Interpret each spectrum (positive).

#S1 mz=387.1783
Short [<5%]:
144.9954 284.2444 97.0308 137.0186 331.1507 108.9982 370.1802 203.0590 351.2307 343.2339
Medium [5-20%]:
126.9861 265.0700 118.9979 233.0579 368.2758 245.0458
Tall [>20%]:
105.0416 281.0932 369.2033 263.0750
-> Tentative composition C22H27O6+. This scan alone may not settle the call. Some main peaks are unassigned, so the spectrum may be mixed. Elutes at 569 s.

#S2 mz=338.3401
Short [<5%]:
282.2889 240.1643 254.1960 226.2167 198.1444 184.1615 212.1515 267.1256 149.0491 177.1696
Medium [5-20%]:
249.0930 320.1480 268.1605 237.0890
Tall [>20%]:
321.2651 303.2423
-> The ion is C22H44NO+. This scan alone may not settle the call. Some main peaks are unassigned, so the spectrum may be mixed. Elutes at 517 s.

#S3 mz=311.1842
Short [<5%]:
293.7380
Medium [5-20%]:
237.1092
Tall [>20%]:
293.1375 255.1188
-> Tentative composition C17H27O5+. This scan alone may not settle the call. Some main peaks are unassigned, so the spectrum may be mixed. Elutes at 562 s.

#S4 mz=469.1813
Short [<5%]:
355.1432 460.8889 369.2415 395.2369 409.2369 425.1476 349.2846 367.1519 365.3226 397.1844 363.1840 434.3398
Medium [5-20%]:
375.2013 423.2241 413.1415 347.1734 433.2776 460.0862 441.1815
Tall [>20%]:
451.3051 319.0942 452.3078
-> Tentative composition C24H30NaO8+. Elutes at 553 s.

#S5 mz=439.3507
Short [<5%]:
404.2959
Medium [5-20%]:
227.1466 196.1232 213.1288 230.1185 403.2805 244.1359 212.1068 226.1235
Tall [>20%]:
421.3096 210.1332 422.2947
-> The ion is C25H47N2O4+. This scan alone may not settle the call. Some main peaks are unassigned, so the spectrum may be mixed. Elutes at 571 s.

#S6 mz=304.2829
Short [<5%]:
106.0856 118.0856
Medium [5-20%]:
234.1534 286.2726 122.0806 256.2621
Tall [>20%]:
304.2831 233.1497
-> Tentative composition C17H38NO3+. The call may need more than this one scan. Elutes at 519 s.

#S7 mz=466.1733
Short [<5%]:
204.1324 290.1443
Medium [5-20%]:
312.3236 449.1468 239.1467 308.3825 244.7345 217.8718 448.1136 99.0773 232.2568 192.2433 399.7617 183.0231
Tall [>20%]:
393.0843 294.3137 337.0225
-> Formula: undetermined. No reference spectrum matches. Elutes at 504 s.

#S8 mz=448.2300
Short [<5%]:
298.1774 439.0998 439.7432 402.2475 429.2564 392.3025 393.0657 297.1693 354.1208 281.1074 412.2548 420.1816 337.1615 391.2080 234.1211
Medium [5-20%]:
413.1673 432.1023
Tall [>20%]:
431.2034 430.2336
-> C24H34NO7+; most likely C24H30O7 as [M+NH4]+. No structure assigned. Elutes at 567 s.
Peaks:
- 431.2034 C24H31O7+ (NH3 lost)

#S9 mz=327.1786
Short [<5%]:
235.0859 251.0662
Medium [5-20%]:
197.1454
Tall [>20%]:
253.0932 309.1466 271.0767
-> Tentative composition C17H27O6+. This scan alone may not settle the call. Some main peaks are unassigned, so the spectrum may be mixed. Elutes at 543 s.

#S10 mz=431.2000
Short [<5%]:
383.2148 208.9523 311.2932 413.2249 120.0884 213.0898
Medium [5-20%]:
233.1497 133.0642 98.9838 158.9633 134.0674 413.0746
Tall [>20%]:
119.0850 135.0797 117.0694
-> Small ions: 135.0797 C9H11O+, 119.0850 C9H11+, 117.0694 C9H9+. Formula: undetermined. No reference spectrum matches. Elutes at 531 s.

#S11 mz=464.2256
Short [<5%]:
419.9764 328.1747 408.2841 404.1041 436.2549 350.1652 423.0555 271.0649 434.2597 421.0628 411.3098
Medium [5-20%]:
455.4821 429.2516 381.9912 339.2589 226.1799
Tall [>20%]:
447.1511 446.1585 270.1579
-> Tentative composition C24H34NO8+. This scan alone may not settle the call. Some main peaks are unassigned, so the spectrum may be mixed. Elutes at 498 s.

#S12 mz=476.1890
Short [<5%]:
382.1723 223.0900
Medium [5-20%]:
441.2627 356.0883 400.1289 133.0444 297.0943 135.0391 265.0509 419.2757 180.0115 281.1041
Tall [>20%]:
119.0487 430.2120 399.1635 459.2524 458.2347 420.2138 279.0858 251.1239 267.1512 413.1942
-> Tentative composition C24H30NO9+. Some main peaks are unassigned, so the spectrum may be mixed. Elutes at 579 s.

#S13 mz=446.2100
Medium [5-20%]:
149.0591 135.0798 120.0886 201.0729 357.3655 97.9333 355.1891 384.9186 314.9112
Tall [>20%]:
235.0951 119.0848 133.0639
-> Small ions: 135.0798 C9H11O+, 119.0848 C9H11+. Formula: undetermined. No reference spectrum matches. Elutes at 541 s.

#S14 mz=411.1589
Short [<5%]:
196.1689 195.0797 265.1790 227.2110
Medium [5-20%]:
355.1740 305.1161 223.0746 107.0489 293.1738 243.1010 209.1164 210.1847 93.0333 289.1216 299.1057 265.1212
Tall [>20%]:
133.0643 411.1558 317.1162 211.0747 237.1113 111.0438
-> Small ions: 111.0438 C6H7O2+, 107.0489 C7H7O+, 93.0333 C6H5O+. Candidate ion formulas, none certain: C24H27O4S+ (88% of fragment height). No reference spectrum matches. Elutes at 565 s.

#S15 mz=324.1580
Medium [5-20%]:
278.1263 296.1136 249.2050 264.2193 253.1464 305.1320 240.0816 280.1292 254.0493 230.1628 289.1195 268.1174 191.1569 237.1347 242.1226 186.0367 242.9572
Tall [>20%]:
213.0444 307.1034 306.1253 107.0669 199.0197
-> Tentative composition C20H22NO3+. Some main peaks are unassigned, so the spectrum may be mixed. Elutes at 500 s.

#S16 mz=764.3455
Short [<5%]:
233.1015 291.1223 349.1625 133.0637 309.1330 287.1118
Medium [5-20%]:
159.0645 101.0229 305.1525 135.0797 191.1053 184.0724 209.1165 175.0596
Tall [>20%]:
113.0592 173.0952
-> C38H54NO15+; most likely C38H50O15 as [M+NH4]+. No structure assigned. Elutes at 569 s.
Peaks:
- 101.0229 C4H5O3+
- 113.0592 C6H9O2+
- 135.0797 C9H11O+
- 159.0645 C7H11O4+
- 173.0952 C12H13O+
- 175.0596 C7H11O5+
- 191.1053 C12H15O2+
- 209.1165 C12H17O3+
- 233.1015 C10H17O6+
- 291.1223 C16H19O5+
- 305.1525 C21H21O2+
- 349.1625 C19H25O6+

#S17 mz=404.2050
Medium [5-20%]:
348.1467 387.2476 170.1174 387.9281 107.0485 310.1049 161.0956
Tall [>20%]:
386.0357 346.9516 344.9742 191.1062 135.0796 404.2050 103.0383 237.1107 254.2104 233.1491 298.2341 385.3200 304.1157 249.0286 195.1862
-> Tentative composition C22H30NO6+. Elutes at 575 s.

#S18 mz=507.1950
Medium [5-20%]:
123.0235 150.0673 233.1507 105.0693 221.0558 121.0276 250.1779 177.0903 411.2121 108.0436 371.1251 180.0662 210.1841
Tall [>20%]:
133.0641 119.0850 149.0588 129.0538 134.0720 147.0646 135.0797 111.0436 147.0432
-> Small ions: 147.0646 C6H11O4+, 135.0797 C9H11O+, 129.0538 C6H9O3+, 119.0850 C9H11+, 111.0436 C6H7O2+, 108.0436 C6H6NO+, 105.0693 C8H9+. Formula: undetermined. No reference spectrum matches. Elutes at 535 s.

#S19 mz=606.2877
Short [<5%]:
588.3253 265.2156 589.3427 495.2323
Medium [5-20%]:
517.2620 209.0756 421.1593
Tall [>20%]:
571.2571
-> The ion is C31H44NO11+. This scan alone may not settle the call. Elutes at 551 s.

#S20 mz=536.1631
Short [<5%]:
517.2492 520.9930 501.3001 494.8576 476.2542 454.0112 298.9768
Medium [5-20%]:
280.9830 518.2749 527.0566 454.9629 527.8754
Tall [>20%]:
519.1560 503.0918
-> Likely siloxane background ion. This scan alone may not settle the call. Elutes at 501 s.

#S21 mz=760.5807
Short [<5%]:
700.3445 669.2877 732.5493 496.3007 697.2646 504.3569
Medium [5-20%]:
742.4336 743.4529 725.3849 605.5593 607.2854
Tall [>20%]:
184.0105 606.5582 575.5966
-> The ion is C42H83NO8P+. Elutes at 549 s.

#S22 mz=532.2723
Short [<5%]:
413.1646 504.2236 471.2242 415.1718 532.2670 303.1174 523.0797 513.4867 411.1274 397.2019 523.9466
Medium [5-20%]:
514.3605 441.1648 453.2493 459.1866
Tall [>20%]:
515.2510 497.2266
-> Tentative composition C25H42NO11+. This ion alone may not settle the call. Elutes at 523 s.

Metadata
Sample origin: Homo sapiens
Instrument: LTQ Orbitrap Velos
Preparation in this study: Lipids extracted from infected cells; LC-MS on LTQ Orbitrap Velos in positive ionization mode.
Time: 36 h post-infection
Material: cells
Strain: 2B4
Method: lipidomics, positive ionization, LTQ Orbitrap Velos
Dose: MOI 5
Treatment: icSARS-CoV delta ORF6 mutant infection
Title: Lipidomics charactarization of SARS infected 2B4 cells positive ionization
Keywords: proteomics
